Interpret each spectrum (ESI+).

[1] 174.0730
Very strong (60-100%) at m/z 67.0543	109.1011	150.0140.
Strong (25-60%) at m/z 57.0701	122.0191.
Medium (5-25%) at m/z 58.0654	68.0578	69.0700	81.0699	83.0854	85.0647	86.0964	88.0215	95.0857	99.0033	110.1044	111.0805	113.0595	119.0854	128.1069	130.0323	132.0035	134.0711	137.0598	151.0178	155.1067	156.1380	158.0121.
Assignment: By mass alone: 95.0857 C7H11+, 58.0654 C3H8N+. RT = 184 s

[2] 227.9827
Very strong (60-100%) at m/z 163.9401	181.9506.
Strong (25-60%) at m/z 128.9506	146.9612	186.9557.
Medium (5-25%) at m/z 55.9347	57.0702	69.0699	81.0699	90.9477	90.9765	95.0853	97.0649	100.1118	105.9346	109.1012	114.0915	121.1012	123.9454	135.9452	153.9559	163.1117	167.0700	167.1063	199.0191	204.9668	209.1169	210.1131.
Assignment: Reads as inorganic or metal-containing ion. Confidence 0.80. RT = 188 s

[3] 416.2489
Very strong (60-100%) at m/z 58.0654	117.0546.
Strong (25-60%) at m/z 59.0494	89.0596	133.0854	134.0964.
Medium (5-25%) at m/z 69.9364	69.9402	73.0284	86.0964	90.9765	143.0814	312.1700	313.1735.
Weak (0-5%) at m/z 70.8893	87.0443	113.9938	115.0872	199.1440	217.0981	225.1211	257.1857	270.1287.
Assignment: Best ion formula, uncertain: C17H38NO10+. This scan alone may not settle the call. Confidence 0.82. RT = 189 s.
Annotated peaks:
59.0494 = C3H7O+
73.0284 = C3H5O2+
89.0596 = C4H9O2+
117.0546 = C5H9O3+
133.0854 = C6H13O3+

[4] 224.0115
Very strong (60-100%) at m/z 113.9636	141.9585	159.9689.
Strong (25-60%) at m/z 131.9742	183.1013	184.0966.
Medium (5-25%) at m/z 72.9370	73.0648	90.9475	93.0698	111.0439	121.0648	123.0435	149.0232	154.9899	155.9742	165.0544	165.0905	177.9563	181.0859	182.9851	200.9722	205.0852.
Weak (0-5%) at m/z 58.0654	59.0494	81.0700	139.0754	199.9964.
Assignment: Reads as iron adduct ion (FeC7H10N3O2+). Confidence 0.88. RT = 190 s

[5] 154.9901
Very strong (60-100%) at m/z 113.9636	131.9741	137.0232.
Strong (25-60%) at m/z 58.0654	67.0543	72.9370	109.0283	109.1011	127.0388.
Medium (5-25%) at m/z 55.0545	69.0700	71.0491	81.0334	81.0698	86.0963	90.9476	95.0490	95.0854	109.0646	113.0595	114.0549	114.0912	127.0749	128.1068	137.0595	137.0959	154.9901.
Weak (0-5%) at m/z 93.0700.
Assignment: Reads as iron adduct ion (FeC4H7N2O+). Confidence 0.93. RT = 190 s

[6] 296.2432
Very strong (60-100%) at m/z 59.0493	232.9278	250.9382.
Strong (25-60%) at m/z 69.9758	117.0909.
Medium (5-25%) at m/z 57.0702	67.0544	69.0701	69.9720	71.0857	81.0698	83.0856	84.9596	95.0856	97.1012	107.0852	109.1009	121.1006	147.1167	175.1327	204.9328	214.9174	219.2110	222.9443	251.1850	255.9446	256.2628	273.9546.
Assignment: C14H34NO5+; most likely C14H30O5 as [M+NH4]+. No structure assigned. Some main peaks are unassigned, so the spectrum may be mixed. RT = 190 s

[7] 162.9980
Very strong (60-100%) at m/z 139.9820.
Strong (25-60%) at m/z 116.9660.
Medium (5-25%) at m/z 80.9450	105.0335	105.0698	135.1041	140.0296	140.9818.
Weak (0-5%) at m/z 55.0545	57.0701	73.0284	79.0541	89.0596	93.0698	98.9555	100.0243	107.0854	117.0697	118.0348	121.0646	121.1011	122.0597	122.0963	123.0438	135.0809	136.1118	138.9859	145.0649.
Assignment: Reads as inorganic or metal-containing ion. This scan alone may not settle the call. Confidence 0.78. RT = 192 s

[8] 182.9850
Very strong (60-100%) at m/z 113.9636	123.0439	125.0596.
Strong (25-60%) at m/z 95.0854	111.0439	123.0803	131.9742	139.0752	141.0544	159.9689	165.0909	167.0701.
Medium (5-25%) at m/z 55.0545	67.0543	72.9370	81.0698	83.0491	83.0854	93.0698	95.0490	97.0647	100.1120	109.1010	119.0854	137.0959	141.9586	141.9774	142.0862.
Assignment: Reads as iron adduct ion (FeC5H7N2O2+). Confidence 0.94. RT = 192 s

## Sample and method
Instrument: Q Exactive
This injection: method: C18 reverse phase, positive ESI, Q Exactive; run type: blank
Data set: Chemical and Genetic Fungal Diversity
Repository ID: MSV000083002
